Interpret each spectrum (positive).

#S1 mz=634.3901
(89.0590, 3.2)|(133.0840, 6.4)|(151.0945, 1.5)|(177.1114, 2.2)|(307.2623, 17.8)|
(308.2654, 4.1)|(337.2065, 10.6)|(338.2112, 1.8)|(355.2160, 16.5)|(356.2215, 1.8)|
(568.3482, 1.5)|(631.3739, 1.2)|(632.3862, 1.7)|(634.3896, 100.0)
Small ions: 89.0590 C4H9O2+. Retention 6.8 min.

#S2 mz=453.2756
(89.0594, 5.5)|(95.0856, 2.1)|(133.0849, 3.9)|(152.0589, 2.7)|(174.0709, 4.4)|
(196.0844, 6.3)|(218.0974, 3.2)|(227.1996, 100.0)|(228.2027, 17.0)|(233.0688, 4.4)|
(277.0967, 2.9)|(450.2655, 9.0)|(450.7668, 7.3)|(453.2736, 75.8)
[M+H]+ of C27H36N2O4; best candidate, uncertain: Repaglinide, CCOc1cc(CC(=O)NC(CC(C)C)c2ccccc2N2CCCCC2)ccc1C(=O)O. This scan alone may not settle the call. Retention 7.0 min.
Structure candidates for C27H36N2O4 [M+H]+, most likely first: Repaglinide, CCOc1cc(CC(=O)NC(CC(C)C)c2ccccc2N2CCCCC2)ccc1C(=O)O 55% | something else 45%

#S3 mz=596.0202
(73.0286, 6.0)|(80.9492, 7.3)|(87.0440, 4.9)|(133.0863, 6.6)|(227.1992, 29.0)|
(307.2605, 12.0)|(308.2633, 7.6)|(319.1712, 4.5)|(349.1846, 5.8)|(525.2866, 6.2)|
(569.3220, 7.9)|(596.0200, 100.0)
Small ions: 87.0440 C4H7O2+, 73.0286 C3H5O2+. Retention 7.5 min.

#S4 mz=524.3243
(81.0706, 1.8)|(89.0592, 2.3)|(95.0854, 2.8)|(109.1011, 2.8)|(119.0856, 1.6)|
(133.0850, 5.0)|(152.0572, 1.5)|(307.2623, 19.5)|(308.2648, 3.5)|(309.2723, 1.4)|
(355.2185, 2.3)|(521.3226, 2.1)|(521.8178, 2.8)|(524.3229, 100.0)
Small ions: 133.0850 C6H13O3+, 119.0856 C9H11+, 109.1011 C8H13+, 95.0854 C7H11+, 89.0592 C4H9O2+. Retention 6.8 min.

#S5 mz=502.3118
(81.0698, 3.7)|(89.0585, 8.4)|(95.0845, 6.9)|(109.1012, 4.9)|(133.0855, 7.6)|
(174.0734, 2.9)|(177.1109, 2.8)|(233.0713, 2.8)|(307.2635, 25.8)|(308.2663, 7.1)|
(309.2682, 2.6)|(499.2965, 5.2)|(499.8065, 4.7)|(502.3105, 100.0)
Small ions: 133.0855 C6H13O3+, 109.1012 C8H13+, 95.0845 C7H11+, 81.0698 C6H9+. Retention 6.8 min.

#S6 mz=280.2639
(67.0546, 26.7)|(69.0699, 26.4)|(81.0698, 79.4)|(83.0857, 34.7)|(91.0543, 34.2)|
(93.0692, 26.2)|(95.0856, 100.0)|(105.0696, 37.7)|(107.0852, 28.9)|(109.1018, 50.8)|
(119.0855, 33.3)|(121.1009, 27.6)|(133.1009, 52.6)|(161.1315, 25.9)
A weak lead: FA 18:2 amide, C18H33NO, [M+H]+. Retention 7.6 min.

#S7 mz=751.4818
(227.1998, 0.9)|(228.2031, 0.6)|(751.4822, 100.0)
Tentatively CCCCCCCCCCCC(=O)OCCOCCOCCOCCOCCOCCOCCOCCOCCOCCOCCOCCO or a related isomer (C36H72O14, [M+Na]+). Retention 7.0 min.
Structure candidates for C36H72O14 [M+Na]+, most likely first: CCCCCCCCCCCC(=O)OCCOCCOCCOCCOCCOCCOCCOCCOCCOCCOCCOCCO 58% | something else 42%

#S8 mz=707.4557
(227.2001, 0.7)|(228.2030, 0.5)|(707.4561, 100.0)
[M+Na]+ of C34H68O13; probably CCCCCCCCCCCC(=O)OCCOCCOCCOCCOCCOCCOCCOCCOCCOCCOCCO or a near isomer. Retention 7.0 min.
Structure candidates for C34H68O13 [M+Na]+, most likely first: CCCCCCCCCCCC(=O)OCCOCCOCCOCCOCCOCCOCCOCCOCCOCCOCCO 70% | something else 30%

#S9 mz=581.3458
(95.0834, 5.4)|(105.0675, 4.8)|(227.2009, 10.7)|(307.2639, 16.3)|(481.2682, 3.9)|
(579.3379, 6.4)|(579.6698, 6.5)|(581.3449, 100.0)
Best ion formula, uncertain: C33H50NaO7+. This scan alone may not settle the call. Retention 7.5 min.

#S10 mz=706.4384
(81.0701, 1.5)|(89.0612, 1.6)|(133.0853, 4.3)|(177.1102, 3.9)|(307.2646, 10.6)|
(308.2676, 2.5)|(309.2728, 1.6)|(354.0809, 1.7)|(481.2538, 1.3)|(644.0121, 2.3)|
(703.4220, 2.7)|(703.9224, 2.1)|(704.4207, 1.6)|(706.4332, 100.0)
Small ions: 133.0853 C6H13O3+, 81.0701 C6H9+. Retention 7.6 min.

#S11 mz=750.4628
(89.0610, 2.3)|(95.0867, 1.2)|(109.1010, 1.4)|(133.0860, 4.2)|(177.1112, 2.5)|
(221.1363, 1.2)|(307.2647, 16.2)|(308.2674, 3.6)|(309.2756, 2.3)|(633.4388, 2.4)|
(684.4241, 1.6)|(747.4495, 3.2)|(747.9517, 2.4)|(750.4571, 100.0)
Small ions: 133.0860 C6H13O3+, 109.1010 C8H13+. Retention 7.6 min.

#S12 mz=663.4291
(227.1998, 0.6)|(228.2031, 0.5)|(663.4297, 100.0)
[M+Na]+ of C32H64O12; probably CCCCCCCCCCCC(=O)OCCOCCOCCOCCOCCOCCOCCOCCOCCOCCO or a near isomer. Retention 7.0 min.
Structure candidates for C32H64O12 [M+Na]+, most likely first: CCCCCCCCCCCC(=O)OCCOCCOCCOCCOCCOCCOCCOCCOCCOCCO 75% | something else 25%

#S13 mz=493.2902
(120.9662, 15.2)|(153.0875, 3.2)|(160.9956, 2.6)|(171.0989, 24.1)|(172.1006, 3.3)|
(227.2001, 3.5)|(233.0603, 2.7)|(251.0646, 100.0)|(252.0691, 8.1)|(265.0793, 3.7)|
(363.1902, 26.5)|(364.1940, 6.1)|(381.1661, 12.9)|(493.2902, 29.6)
C22H47NaO8P+; most likely C22H47O8P as [M+Na]+. No structure assigned. Retention 7.1 min.

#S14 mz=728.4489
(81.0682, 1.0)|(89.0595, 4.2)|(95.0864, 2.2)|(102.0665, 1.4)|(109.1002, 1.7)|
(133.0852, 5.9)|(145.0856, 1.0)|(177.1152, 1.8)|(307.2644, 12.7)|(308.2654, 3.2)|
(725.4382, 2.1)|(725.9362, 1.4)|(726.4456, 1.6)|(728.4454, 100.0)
Small ions: 145.0856 C7H13O3+, 133.0852 C6H13O3+, 109.1002 C8H13+, 89.0595 C4H9O2+. Retention 7.6 min.

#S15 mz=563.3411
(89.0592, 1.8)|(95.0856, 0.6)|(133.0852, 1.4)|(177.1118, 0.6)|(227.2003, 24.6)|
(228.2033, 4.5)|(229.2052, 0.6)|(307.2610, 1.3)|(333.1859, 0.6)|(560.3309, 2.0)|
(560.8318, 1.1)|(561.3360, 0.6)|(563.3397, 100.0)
Candidate ion formulas, none certain: C26H52NaO11+ 0.10. Small ions: 133.0852 C6H13O3+, 89.0592 C4H9O2+. Retention 6.9 min.

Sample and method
Source given for the study: Marine Sediment
Acquired on: impact
Sample: method: C18 RP-UHPLC, positive mode, Bruker maXis Impact; extract: 50% methanol; material: marine reef sediment
Study: SEED Sediment Samples Dec 2018
Keywords: Marine Sediment, Reef, Soil
